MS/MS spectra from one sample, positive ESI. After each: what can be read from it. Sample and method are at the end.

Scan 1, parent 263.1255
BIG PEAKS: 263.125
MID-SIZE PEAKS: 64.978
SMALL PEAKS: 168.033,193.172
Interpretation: Best ion formula, uncertain: C13H20NaO4+. This ion alone may not settle the call. Eluted at 4.9 min.

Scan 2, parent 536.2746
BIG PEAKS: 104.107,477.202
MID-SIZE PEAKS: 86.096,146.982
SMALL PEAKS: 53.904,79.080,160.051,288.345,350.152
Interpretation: Tentatively the lipid LPC 18:5 (C26H44NO7P, [M+Na]+). Estimated probability 0.54. Eluted at 5.4 min.
Peak formulas, by exact mass: 477.202 = C23H35NaO7P+ (C3H9N lost); 350.152 = C18H25NO4P+ (C8H19NaO3 lost); 146.982 = C2H5NaO4P+; 104.107 = C5H14NO+; 86.096 = C5H12N+

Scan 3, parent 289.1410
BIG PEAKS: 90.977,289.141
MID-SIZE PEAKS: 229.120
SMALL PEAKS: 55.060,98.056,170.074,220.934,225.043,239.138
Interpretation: Best ion formula, uncertain: C15H22NaO4+. This scan alone may not settle the call. Eluted at 4.2 min.

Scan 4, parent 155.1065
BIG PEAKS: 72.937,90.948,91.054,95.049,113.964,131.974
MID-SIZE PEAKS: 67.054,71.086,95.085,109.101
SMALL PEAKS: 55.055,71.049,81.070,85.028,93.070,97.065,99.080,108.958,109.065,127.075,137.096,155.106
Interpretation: Ion C9H15O2+, likely [M+H]+ of C9H14O2; structure open. Much of the strong signal is not assigned to this ion. Eluted at 4.0 min.

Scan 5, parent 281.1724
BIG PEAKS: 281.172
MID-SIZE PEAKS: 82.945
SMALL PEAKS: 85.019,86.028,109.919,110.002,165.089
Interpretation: Best ion formula, uncertain: C14H26NaO4+. This ion alone may not settle the call. Eluted at 4.8 min.

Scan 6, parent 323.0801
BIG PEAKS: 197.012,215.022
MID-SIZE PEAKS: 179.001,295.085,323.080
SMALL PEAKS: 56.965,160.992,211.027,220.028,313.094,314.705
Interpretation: Likely metal adduct ion. Estimated probability 0.71. Eluted at 4.3 min.

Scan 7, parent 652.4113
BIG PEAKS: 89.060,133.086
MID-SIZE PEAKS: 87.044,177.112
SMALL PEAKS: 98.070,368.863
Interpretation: [M+NH4]+ of C28H58O15, probably HO-PEG14-OH, OCCOCCOCCOCCOCCOCCOCCOCCOCCOCCOCCOCCOCCOCCO. Likely class: Organooxygen compounds. Estimated probability 0.86. Eluted at 4.0 min.
Peak formulas, by exact mass: 177.112 = C8H17O4+; 133.086 = C6H13O3+; 89.060 = C4H9O2+; 87.044 = C4H7O2+
Chance of each structure for C28H58O15 [M+NH4]+: 86% HO-PEG14-OH, OCCOCCOCCOCCOCCOCCOCCOCCOCCOCCOCCOCCOCCOCCO; 14% other

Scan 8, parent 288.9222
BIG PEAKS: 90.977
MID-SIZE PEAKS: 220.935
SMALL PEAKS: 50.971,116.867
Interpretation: Likely inorganic or metal-containing ion. Estimated probability 0.65. Eluted at 4.4 min.

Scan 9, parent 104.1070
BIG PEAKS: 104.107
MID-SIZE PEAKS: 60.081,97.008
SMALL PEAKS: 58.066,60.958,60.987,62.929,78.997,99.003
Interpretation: [M]+ of C5H14NO; probably Choline, C[N+](C)(C)CCO or a near isomer. Likely class: Organonitrogen compounds. Estimated probability 0.75. Eluted at 5.1 min.
Peak formulas, by exact mass: 104.107 = precursor; 60.081 = C3H10N+ (C2H4O lost); 58.066 = C3H8N+ (C2H6O lost)
Chance of each structure for C5H14NO [M]+: 50% Choline, C[N+](C)(C)CCO; 50% other

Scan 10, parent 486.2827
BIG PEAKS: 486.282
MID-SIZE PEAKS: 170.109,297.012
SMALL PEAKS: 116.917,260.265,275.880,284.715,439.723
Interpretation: Ion formula C26H41NNaO6+; adduct and structure open. This ion alone may not settle the call. Eluted at 5.4 min.

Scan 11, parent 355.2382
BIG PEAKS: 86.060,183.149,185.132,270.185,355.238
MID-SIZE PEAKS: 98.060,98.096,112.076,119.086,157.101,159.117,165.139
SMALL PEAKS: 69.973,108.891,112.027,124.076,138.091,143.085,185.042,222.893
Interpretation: Best ion formula, uncertain: C22H31N2O2+. Estimated probability 0.82. Eluted at 4.8 min.
Peak formulas, by exact mass: 355.238 = precursor; 270.185 = C18H24NO+ (C4H7NO lost); 185.132 = C14H17+ (C8H14N2O2 lost); 183.149 = C10H19N2O+ (C12H12O lost); 165.139 = C10H17N2+ (C12H14O2 lost); 159.117 = C12H15+ (C10H16N2O2 lost); 157.101 = C12H13+ (C10H18N2O2 lost); 143.085 = C11H11+; 138.091 = C8H12NO+; 124.076 = C7H10NO+; 119.086 = C9H11+; 112.076 = C6H10NO+; 98.096 = C6H12N+; 98.060 = C5H8NO+; 86.060 = C4H8NO+

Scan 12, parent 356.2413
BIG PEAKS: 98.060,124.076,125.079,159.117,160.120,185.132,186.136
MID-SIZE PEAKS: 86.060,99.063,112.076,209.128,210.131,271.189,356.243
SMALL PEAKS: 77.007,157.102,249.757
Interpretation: Best ion formula, uncertain: C22H31N2O2+. What was isolated is the M+1 isotope of that ion. Estimated probability 0.67. Eluted at 4.9 min.

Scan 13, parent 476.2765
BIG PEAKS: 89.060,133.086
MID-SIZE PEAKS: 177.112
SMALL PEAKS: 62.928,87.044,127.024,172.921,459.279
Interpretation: Candidate ion formulas, none certain: C23H43NO7P+ 0.57. If right, neutral C23H42NO7P, [M+H]+. Assuming C23H43NO7P+: assigned ions: 177.112 C8H17O4+, 133.086 C6H13O3+, 89.060 C4H9O2+, 87.044 C4H7O2+. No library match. Eluted at 4.4 min.

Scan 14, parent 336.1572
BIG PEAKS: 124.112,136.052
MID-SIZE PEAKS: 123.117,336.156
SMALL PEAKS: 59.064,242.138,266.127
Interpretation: Best ion formula, uncertain: C15H27ClNO5+. Estimated probability 0.50. Eluted at 5.4 min.
Peak formulas, by exact mass: 336.156 = precursor; 242.138 = C12H20NO4+ (C3H7ClO lost); 136.052 = C5H11ClNO+; 124.112 = C8H14N+; 123.117 = C9H15+
Chance of each structure for C15H26ClNO5 [M+H]+: 15% CC1(C)CC(OC(=O)CCC(=O)O)CC(C)(C)N1OCCCl (in silico); 85% other

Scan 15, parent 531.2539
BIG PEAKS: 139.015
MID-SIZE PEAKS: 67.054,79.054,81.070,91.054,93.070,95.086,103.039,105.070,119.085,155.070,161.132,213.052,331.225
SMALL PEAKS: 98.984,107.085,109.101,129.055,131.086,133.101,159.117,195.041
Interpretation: By mass alone: 161.132 C12H17+, 159.117 C12H15+, 155.070 C8H11O3+, 133.101 C10H13+, 131.086 C10H11+, 129.055 C6H9O3+, 119.085 C9H11+, 109.101 C8H13+, 107.085 C8H11+, 105.070 C8H9+, 103.039 C4H7O3+, 95.086 C7H11+, 93.070 C7H9+, 91.054 C7H7+, 81.070 C6H9+, 79.054 C6H7+, 67.054 C5H7+. Candidate ion formulas, none certain: C26H44O7PS+ 0.12. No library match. Eluted at 5.4 min.

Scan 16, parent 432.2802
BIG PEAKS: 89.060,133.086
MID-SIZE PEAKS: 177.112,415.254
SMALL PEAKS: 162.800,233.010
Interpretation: [M+NH4]+ of C18H38O10, probably Nonaethylene glycol, OCCOCCOCCOCCOCCOCCOCCOCCOCCO. Likely class: Organooxygen compounds. Estimated probability 0.87. Eluted at 4.1 min.
Peak formulas, by exact mass: 415.254 = C18H39O10+ (NH3 lost); 177.112 = C8H17O4+; 133.086 = C6H13O3+; 89.060 = C4H9O2+
Chance of each structure for C18H38O10 [M+NH4]+: 87% Nonaethylene glycol, OCCOCCOCCOCCOCCOCCOCCOCCOCCO; 13% other

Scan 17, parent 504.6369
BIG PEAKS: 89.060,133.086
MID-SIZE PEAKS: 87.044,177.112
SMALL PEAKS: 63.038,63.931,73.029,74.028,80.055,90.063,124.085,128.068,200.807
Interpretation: By mass alone: 133.086 C6H13O3+, 89.060 C4H9O2+, 87.044 C4H7O2+, 73.029 C3H5O2+. No formula scored well. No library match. Eluted at 4.0 min.

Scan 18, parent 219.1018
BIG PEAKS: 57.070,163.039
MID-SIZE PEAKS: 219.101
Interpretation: Best ion formula, uncertain: C13H15O3+. Estimated probability 0.63. Eluted at 4.6 min.
Peak formulas, by exact mass: 219.101 = precursor; 163.039 = C9H7O3+ (C4H8 lost); 57.070 = C4H9+ (C9H6O3 lost)

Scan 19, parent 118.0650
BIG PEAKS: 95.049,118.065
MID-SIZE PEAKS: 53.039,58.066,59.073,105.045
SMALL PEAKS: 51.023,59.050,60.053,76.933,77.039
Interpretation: Best ion formula, uncertain: C8H8N+. Eluted at 4.3 min.

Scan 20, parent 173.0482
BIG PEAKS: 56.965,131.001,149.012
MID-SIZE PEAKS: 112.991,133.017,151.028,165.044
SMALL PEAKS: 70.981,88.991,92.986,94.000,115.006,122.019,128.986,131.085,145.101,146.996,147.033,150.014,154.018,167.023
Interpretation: Reads as calcium adduct ion (CaC6H13O3+). Estimated probability 0.76. Eluted at 4.4 min.

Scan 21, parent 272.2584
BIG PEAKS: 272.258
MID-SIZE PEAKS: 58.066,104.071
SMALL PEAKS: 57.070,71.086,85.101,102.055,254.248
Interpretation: [M+H]+ of C16H33NO2; probably 2-(Dodecyldimethylammonio)acetate, CCCCCCCCCCCC[N+](C)(C)CC(=O)[O-] or a near isomer. Likely class: Carboxylic acids and derivatives. Estimated probability 0.82. Eluted at 5.2 min.
Peak formulas, by exact mass: 272.258 = precursor; 254.248 = C16H32NO+ (H2O lost); 104.071 = C4H10NO2+ (C12H24 lost); 85.101 = C6H13+ (C10H21NO2 lost); 71.086 = C5H11+; 58.066 = C3H8N+; 57.070 = C4H9+
Chance of each structure for C16H33NO2 [M+H]+: 82% 2-(Dodecyldimethylammonio)acetate, CCCCCCCCCCCC[N+](C)(C)CC(=O)[O-]; 18% other

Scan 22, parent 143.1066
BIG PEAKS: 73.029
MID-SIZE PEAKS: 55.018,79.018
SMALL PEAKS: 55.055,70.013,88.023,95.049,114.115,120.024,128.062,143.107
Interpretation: Ion C8H15O2+, likely [M+H]+ of C8H14O2; structure open. Estimated probability 0.83. Eluted at 4.7 min.
Peak formulas, by exact mass: 143.107 = precursor; 73.029 = C3H5O2+ (C5H10 lost); 55.055 = C4H7+ (C4H8O2 lost); 55.018 = C3H3O+ (C5H12O lost)

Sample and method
Source given for the study: environmental samples
Instrument: Q Exactive
Study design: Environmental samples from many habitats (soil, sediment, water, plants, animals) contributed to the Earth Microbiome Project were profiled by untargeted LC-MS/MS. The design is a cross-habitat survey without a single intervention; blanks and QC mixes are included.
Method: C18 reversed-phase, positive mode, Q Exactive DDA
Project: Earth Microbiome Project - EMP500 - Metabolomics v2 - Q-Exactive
